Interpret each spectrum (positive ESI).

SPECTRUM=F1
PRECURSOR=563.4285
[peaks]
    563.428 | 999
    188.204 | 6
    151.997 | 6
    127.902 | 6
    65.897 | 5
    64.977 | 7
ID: Composition C32H60NaO6+; not identified further. A better scan would help confirm this. Retention 1307 s. Collision energy 23.

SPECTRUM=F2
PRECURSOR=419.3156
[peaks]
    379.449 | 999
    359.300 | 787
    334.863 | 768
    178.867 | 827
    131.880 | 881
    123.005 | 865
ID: Composition C26H43O4+; not identified further. A better scan would help confirm this. Some main peaks are unassigned, so the spectrum may be mixed. Retention 1310 s. Collision energy 23.

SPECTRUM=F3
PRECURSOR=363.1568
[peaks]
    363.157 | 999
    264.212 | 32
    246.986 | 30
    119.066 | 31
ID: Best ion formula, uncertain: C21H24NaO4+. This ion alone may not settle the call. Retention 1307 s. Collision energy 23.

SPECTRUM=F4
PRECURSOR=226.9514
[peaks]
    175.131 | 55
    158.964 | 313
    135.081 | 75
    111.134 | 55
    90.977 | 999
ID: Likely inorganic or metal-containing ion. Confidence 0.65. Retention 1310 s. Collision energy 23.

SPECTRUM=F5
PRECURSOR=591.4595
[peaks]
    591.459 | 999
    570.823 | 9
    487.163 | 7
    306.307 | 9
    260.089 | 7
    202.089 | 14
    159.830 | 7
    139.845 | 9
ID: Composition C34H64NaO6+; not identified further. This ion alone may not settle the call. Retention 1306 s. Collision energy 23.

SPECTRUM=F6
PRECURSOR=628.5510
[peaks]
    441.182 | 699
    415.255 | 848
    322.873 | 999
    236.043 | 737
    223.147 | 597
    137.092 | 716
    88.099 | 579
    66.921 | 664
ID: Best ion formula, uncertain: C37H74NO6+. A better scan would help confirm this. Some main peaks are unassigned, so the spectrum may be mixed. Retention 1309 s. Collision energy 23.

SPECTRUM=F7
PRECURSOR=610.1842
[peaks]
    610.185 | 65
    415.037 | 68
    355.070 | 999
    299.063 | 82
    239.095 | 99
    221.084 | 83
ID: Likely siloxane background ion. Confidence 0.95. Retention 1305 s. Collision energy 23.

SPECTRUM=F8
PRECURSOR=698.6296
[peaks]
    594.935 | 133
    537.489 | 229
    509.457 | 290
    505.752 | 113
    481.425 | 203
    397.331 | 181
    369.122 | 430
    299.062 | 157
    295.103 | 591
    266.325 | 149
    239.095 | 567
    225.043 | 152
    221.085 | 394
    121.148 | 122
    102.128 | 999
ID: Composition C42H84NO6+; not identified further. Retention 1309 s. Collision energy 23.

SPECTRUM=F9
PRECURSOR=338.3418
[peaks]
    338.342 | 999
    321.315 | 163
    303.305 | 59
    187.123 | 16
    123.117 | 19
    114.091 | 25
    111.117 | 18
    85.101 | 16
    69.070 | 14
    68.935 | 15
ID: A weak lead: FA 22:1 amide, C22H43NO, [M+H]+. Confidence 0.56. Retention 1310 s. Collision energy 23.
Annotated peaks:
- 69.070: C5H9+
- 85.101: C6H13+
- 111.117: C8H15+
- 114.091: C6H12NO+
- 123.117: C9H15+
- 303.305: C22H39+
- 321.315: C22H41O+
- 338.342: C22H44NO+ precursor

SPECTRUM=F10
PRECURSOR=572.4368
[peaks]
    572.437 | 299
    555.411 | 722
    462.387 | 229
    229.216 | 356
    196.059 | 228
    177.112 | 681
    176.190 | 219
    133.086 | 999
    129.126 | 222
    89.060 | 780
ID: [M+NH4]+ of C28H58O10; a weak lead is CCCCCCCCCCOCCOCCOCCOCCOCCOCCOCCOCCOCCO or something close to it. Likely class: Organooxygen compounds. Confidence 0.53. Retention 1307 s. Collision energy 23.
Ranked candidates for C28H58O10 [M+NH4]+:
- 0.53 CCCCCCCCCCOCCOCCOCCOCCOCCOCCOCCOCCOCCO
- 0.04 CC(C)CCCCCCCOCCOCCOCCOCCOCCOCCOCCOCCOCCO
- 0.43 other
Annotated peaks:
- 89.060: C4H9O2+
- 133.086: C6H13O3+
- 177.112: C8H17O4+
- 229.216: C14H29O2+
- 555.411: C28H59O10+
- 572.437: C28H62NO10+ precursor

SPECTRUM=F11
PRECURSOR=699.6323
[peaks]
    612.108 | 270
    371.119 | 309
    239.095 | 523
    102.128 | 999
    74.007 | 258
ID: Composition C42H84NO6+; not identified further. The selected precursor is its M+1 isotope peak. Retention 1307 s. Collision energy 23.

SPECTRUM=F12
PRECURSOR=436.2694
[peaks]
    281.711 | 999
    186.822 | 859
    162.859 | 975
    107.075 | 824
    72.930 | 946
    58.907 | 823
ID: Best ion formula, uncertain: C24H38NO6+. A better scan would help confirm this. Some main peaks are unassigned, so the spectrum may be mixed. Retention 1308 s. Collision energy 23.

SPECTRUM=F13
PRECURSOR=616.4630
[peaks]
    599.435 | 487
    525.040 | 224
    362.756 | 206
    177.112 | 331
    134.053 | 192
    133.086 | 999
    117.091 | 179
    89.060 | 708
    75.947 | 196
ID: [M+NH4]+ of C30H62O11; a weak lead is CCCCCCCCCCOCCOCCOCCOCCOCCOCCOCCOCCOCCOCCO or something close to it. Likely class: Organooxygen compounds. Confidence 0.51. The spectrum may be mixed. Retention 1308 s. Collision energy 23.
Ranked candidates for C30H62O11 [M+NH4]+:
- 0.41 CCCCCCCCCCOCCOCCOCCOCCOCCOCCOCCOCCOCCOCCO
- 0.05 CCCCCCCCCCC(O)COCCOCCOCCOCCOCCOCCOCCOCCOCCO
- 0.54 other
Annotated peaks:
- 89.060: C4H9O2+
- 117.091: C6H13O2+
- 133.086: C6H13O3+
- 177.112: C8H17O4+
- 599.435: C30H63O11+

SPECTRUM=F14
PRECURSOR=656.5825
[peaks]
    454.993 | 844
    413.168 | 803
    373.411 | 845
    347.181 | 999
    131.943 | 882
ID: Composition C39H78NO6+; not identified further. A better scan would help confirm this. Some main peaks are unassigned, so the spectrum may be mixed. Retention 1310 s. Collision energy 23.

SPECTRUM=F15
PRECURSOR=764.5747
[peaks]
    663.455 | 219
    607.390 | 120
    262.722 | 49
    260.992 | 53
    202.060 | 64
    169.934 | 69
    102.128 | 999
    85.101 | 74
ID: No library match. Formula: undetermined. Retention 1310 s. Collision energy 23.

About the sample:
Sample origin: Homo sapiens
Mass spectrometer: Thermo Orbitrap Exploris 240
Study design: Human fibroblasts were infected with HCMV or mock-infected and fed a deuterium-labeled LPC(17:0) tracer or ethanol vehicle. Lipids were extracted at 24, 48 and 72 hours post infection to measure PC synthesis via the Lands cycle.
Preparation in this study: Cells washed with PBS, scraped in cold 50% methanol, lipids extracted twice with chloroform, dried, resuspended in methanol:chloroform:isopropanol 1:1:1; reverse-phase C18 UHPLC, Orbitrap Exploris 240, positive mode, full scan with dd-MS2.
Sample metadata: strain: HFF-hTERT fibroblasts; material: cultured fibroblast cells; treatment: HCMV infection (TB40/E-GFP); time: 48 hours post infection
Study: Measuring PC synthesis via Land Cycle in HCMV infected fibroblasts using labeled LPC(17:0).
